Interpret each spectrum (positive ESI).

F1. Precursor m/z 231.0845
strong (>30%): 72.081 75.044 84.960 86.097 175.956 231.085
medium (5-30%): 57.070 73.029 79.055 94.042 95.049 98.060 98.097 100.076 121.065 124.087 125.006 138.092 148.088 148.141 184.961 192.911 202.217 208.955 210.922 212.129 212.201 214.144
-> By mass alone: 138.092 C8H12NO+, 124.087 C6H10N3+, 121.065 C8H9O+, 100.076 C5H10NO+, 98.060 C5H8NO+, 95.049 C6H7O+, 79.055 C6H7+, 75.044 C3H7O2+, 73.029 C3H5O2+, 72.081 C4H10N+, 57.070 C4H9+. RT = 2.2 min

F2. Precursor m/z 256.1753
strong (>30%): 89.060 [C4H9O2+] 133.086 [C6H13O3+] 239.149 [C10H23O6+ (NH3 lost)]
medium (5-30%): 84.960 158.928 177.112 [C8H17O4+ (C2H9NO2 lost)] 204.933 232.928 250.938
weak (<5%): 176.938
-> Likely pentaethylene glycol, OCCOCCOCCOCCOCCO or a close isomer (C10H22O6, [M+NH4]+). Class: Organooxygen compounds. Confidence 0.77. RT = 2.3 min.
Chance of each structure for C10H22O6 [M+NH4]+: pentaethylene glycol, OCCOCCOCCOCCOCCO (0.41); not listed (0.59)

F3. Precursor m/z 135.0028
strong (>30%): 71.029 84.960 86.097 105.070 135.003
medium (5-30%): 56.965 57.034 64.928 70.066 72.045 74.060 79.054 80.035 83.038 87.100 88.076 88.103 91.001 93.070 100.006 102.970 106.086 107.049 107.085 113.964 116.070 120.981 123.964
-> Unassigned. RT = 2.3 min

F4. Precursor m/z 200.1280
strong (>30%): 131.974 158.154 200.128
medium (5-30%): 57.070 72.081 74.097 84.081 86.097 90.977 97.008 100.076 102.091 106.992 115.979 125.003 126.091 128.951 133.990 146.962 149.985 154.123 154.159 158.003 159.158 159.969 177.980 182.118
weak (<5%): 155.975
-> C10H18NO3+; most likely C10H17NO3 as [M+H]+. No structure assigned. Much of the strong signal is not assigned to this ion. RT = 2.3 min

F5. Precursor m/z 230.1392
strong (>30%): 72.081 [C4H10N+] 86.097 [C5H12N+] 212.128 [C11H18NO3+ (H2O lost)] 230.139 [C11H20NO4+ precursor]
medium (5-30%): 57.070 [C4H9+] 70.066 [C4H8N+] 72.044 [C3H6NO+] 75.044 [C3H7O2+] 84.081 [C5H10N+] 84.960 86.060 [C4H8NO+] 98.060 [C5H8NO+] 98.096 [C6H12N+] 100.076 [C5H10NO+] 105.070 [C8H9+] 116.071 [C5H10NO2+] 121.065 [C8H9O+] 138.091 [C8H12NO+ (C3H8O3 lost)] 148.087 156.102 [C8H14NO2+ (C3H6O2 lost)] 175.956 184.133 [C10H18NO2+ (CH2O2 lost)] 184.961 192.911 202.217 212.201
weak (<5%): 85.065 [C5H9O+] 118.087 [C5H12NO2+]
-> Tentative composition C11H20NO4+. A better scan would help confirm this. Confidence 0.69. RT = 2.3 min

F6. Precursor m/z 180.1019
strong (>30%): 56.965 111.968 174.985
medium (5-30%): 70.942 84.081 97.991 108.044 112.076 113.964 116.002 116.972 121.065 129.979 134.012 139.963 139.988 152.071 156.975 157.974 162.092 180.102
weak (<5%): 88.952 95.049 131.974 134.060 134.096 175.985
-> C10H14NO2+; most likely C10H13NO2 as [M+H]+. No structure assigned. Much of the strong signal is not assigned to this ion. RT = 2.2 min

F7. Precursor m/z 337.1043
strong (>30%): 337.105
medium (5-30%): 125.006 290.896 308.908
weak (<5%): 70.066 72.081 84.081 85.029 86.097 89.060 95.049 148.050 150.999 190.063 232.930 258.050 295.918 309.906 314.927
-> By mass alone: 95.049 C6H7O+, 89.060 C4H9O2+, 86.097 C5H12N+, 85.029 C4H5O2+, 84.081 C5H10N+, 72.081 C4H10N+, 70.066 C4H8N+. RT = 2.2 min

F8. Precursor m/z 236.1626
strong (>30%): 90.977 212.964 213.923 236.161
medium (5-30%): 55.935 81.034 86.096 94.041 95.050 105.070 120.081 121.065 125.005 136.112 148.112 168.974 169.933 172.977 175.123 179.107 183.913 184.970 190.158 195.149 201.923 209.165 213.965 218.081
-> Precursor loses CH2O2 to 190.158. By mass alone: 148.112 C10H14N+, 136.112 C9H14N+, 121.065 C8H9O+, 86.096 C5H12N+. RT = 2.2 min

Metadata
Mass spectrometer: Q Exactive
Study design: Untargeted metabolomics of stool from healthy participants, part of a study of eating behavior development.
Method: C18 RP-UHPLC, Q Exactive, positive mode
Run type: blank
Title: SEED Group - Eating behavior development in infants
Keywords: Metabolomics
Repository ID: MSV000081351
